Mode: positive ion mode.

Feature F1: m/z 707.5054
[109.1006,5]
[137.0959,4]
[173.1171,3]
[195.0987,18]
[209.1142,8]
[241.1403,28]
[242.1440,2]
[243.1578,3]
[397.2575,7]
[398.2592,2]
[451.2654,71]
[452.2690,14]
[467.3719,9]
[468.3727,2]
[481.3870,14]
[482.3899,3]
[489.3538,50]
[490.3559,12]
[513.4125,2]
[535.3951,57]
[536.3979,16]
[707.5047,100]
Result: Fragment formulas: 535.3951 C30H56NaO6+, 451.2654 C23H40NaO7+. Likely formula C39H72O9 ([M+Na]+, ion C39H72NaO9+). Likely class: Glycerolipids. Estimated probability 0.83. Eluted at 12.3 min.

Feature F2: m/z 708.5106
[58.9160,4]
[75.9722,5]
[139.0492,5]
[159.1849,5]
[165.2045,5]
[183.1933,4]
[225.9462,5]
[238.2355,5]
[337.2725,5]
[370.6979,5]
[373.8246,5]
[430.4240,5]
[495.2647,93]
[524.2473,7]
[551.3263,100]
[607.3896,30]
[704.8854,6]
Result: Formula candidates: C37H71N3NaO8+, score 0.08. Eluted at 13.0 min.

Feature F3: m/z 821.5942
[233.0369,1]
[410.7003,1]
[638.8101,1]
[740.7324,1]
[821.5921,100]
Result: The ion is C42H86NaO13+. Another ion of the same compound would help confirm this. Eluted at 11.5 min.

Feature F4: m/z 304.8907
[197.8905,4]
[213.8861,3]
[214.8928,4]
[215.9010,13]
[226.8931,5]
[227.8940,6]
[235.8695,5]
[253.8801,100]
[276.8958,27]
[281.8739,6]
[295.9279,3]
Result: Likely inorganic or metal-containing ion. Estimated probability 0.80. Eluted at 14.2 min.

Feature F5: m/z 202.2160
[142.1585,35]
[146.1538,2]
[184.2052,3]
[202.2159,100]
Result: Likely formula C12H27NO ([M+H]+, ion C12H28NO+). Estimated probability 0.87. Eluted at 12.7 min.

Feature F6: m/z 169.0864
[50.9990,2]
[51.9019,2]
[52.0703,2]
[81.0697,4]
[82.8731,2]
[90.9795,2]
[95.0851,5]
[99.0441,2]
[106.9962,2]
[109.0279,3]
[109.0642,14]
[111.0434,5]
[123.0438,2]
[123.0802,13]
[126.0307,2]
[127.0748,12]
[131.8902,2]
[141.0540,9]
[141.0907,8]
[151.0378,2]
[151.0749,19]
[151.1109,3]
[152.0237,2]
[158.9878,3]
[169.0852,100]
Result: Precursor loses H2O to 151.0749, C2H2O to 127.0748, CH2O2 to 123.0802, C2H4O2 to 109.0642. Low-mass fragments fit 151.0749 C9H11O2+, 141.0907 C8H13O2+, 141.0540 C7H9O3+, 127.0748 C7H11O2+, 123.0802 C8H11O+, 111.0434 C6H7O2+, 109.0642 C7H9O+, 95.0851 C7H11+. Eluted at 14.8 min.

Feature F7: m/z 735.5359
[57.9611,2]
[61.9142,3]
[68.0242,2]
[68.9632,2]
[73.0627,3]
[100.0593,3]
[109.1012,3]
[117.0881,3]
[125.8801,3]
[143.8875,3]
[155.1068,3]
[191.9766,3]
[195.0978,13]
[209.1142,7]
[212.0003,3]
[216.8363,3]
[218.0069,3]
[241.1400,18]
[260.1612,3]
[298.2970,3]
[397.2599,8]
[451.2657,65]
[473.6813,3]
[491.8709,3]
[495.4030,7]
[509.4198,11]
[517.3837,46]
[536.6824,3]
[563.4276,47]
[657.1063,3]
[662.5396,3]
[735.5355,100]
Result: Tentative composition C41H76NaO9+. Estimated probability 0.66. Eluted at 13.1 min.

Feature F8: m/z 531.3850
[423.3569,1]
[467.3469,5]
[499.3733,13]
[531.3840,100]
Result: The ion is C27H56NaO8+. Another ion of the same compound would help confirm this. Eluted at 11.3 min.

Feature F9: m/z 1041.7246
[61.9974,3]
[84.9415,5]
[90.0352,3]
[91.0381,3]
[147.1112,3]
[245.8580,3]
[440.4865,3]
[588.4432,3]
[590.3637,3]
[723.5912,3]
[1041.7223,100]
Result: Tentative composition C52H106NaO18+. Another ion of the same compound would help confirm this. Eluted at 11.5 min.

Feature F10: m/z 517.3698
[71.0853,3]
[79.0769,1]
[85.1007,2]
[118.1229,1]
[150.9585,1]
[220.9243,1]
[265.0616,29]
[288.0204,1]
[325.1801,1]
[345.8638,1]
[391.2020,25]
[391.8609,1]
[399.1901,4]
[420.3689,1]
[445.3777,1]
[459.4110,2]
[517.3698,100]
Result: Low-mass fragments fit 85.1007 C6H13+, 71.0853 C5H11+. Eluted at 11.9 min.

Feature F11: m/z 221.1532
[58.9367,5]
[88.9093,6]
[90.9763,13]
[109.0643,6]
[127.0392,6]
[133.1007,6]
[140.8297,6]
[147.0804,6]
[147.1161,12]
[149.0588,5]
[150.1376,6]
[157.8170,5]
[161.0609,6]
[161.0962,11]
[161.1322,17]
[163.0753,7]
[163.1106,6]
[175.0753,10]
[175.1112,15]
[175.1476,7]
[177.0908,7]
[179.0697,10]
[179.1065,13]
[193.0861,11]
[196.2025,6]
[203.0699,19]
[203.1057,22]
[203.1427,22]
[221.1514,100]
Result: Precursor loses H2O to 203.1427, C3H6 to 179.1065, C2H6O to 175.1112, C2H4O2 to 161.1322. Fragment formulas: 203.1427 C14H19O+, 179.1065 C11H15O2+, 175.1112 C12H15O+, 161.1322 C12H17+. The ion is C14H21O2+. Estimated probability 0.99. Eluted at 14.7 min.

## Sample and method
Source given for the study: environmental samples
Instrument: LTQ Orbitrap Elite
Sample metadata: method: LC-MS/MS positive mode, LTQ Orbitrap Elite; site: Border Field; material: aerosol; latitude and longitude as deposited: 32.54 N, 117.12 W; setting: coastal air
Project: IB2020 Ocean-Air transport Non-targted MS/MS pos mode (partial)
